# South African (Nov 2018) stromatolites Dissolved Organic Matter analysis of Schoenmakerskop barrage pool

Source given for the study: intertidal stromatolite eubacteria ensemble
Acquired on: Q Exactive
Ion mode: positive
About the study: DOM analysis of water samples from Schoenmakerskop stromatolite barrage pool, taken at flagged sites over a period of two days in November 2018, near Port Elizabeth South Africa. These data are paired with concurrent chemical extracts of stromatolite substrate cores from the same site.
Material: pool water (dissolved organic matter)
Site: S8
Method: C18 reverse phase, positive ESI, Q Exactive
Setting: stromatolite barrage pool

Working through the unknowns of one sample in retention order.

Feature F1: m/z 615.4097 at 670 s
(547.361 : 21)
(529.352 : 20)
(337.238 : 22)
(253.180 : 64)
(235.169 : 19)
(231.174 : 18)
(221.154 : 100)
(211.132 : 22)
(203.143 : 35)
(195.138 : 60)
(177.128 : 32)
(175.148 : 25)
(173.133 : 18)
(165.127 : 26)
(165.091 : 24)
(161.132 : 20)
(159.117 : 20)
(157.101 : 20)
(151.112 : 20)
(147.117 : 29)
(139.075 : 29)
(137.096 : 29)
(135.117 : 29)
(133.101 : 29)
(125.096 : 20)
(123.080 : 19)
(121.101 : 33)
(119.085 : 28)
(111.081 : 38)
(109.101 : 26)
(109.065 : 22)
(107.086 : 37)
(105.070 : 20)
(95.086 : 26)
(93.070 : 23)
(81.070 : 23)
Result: Tentative formulas, best first: C33H59O10+ (score 0.73, explains 100%). The first would be C33H58O10 as [M+H]+. Under C33H59O10+: peaks explained: 547.361 C32H51O7+, 529.352 C32H49O6+, 337.238 C20H33O4+, 253.180 C15H25O3+, 235.169 C15H23O2+, 231.174 C16H23O+, 221.154 C14H21O2+, 211.132 C12H19O3+, 203.143 C14H19O+, 195.138 C12H19O2+, 177.128 C12H17O+, 175.148 C13H19+, 173.133 C13H17+, 165.127 C11H17O+, 165.091 C10H13O2+, 161.132 C12H17+, 159.117 C12H15+, 157.101 C12H13+, 151.112 C10H15O+, 147.117 C11H15+, 139.075 C8H11O2+, 137.096 C9H13O+, 135.117 C10H15+, 125.096 C8H13O+, 123.080 C8H11O+, 119.085 C9H11+, 111.081 C7H11O+, 109.101 C8H13+, 109.065 C7H9O+, 107.086 C8H11+, 105.070 C8H9+, 95.086 C7H11+, 93.070 C7H9+, 81.070 C6H9+. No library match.

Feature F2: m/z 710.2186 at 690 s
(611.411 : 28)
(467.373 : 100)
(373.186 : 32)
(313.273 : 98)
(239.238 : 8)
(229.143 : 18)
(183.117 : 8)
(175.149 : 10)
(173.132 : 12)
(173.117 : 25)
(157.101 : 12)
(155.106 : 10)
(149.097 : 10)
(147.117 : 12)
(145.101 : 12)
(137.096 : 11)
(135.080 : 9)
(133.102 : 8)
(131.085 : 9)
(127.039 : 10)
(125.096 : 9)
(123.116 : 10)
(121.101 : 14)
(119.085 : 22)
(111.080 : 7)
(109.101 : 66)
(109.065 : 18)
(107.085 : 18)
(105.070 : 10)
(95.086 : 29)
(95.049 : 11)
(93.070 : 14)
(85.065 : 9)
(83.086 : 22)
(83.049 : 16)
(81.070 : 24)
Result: Small ions: 173.132 C13H17+, 173.117 C9H17O3+, 157.101 C12H13+, 155.106 C9H15O2+, 149.097 C10H13O+, 147.117 C11H15+, 145.101 C11H13+, 137.096 C9H13O+, 135.080 C9H11O+, 131.085 C10H11+, 127.039 C6H7O3+, 125.096 C8H13O+, 123.116 C9H15+, 119.085 C9H11+, 111.080 C7H11O+, 109.101 C8H13+, 109.065 C7H9O+, 107.085 C8H11+, 105.070 C8H9+, 95.086 C7H11+, 95.049 C6H7O+, 93.070 C7H9+, 85.065 C5H9O+, 83.086 C6H11+, 83.049 C5H7O+, 81.070 C6H9+. No confident formula. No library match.

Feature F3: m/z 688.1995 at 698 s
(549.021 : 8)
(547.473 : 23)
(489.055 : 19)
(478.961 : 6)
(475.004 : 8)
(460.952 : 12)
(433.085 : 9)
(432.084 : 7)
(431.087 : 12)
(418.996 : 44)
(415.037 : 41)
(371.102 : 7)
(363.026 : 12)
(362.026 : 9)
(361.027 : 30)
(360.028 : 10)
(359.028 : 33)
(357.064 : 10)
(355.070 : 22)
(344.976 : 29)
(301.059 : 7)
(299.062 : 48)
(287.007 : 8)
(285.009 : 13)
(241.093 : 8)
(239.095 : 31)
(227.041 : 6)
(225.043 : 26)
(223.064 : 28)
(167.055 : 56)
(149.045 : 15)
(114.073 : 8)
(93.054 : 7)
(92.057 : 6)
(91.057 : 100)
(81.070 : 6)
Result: Likely siloxane background ion.

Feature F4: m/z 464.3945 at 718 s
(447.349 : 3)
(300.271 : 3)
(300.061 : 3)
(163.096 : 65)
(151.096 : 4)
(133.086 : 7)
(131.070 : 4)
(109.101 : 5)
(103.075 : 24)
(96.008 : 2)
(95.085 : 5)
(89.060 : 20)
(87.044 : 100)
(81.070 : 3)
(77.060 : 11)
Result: Tentative composition C25H54NO6+.
Peaks: 163.096: C7H15O4+; 151.096: C6H15O4+; 109.101: C8H13+; 103.075: C5H11O2+; 95.085: C7H11+; 87.044: C4H7O2+; 77.060: C3H9O2+

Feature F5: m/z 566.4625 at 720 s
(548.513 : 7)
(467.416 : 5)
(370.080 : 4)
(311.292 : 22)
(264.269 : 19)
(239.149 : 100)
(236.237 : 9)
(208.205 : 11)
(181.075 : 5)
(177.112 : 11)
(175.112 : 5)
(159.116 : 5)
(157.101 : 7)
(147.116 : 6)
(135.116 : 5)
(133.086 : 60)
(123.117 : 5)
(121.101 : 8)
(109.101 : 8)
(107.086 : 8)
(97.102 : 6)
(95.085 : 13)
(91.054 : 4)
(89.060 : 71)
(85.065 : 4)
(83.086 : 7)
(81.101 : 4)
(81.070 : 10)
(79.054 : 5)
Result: Likely formula C30H60O8 ([M+NH4]+, ion C30H64NO8+).
Peaks: 264.269: C18H34N+; 239.149: C10H23O6+; 236.237: C16H30N+; 208.205: C14H26N+; 175.112: C12H15O+; 159.116: C12H15+; 157.101: C12H13+; 147.116: C11H15+; 135.116: C10H15+; 123.117: C9H15+; 109.101: C8H13+; 107.086: C8H11+; 97.102: C7H13+; 95.085: C7H11+; 85.065: C5H9O+; 83.086: C6H11+; 81.070: C6H9+; 79.054: C6H7+

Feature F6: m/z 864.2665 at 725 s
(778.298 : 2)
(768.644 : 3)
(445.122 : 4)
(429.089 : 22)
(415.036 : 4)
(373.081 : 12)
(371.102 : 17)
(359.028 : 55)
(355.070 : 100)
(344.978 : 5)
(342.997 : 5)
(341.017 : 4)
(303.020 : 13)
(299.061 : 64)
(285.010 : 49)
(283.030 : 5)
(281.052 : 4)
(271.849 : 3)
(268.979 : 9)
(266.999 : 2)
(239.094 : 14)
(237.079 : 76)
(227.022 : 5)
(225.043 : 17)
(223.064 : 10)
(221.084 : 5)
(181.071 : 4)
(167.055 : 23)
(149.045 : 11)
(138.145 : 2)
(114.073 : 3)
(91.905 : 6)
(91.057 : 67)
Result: Likely siloxane background ion.

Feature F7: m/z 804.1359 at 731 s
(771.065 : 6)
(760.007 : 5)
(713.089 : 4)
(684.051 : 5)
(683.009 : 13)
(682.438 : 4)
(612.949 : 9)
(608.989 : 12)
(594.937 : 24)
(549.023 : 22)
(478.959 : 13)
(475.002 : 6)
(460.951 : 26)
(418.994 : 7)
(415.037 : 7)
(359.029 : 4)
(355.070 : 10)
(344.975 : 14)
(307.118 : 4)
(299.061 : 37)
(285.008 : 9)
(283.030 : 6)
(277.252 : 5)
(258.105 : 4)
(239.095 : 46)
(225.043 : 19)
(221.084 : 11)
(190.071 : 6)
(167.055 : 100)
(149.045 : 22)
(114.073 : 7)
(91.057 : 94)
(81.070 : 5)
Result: Likely siloxane background ion.
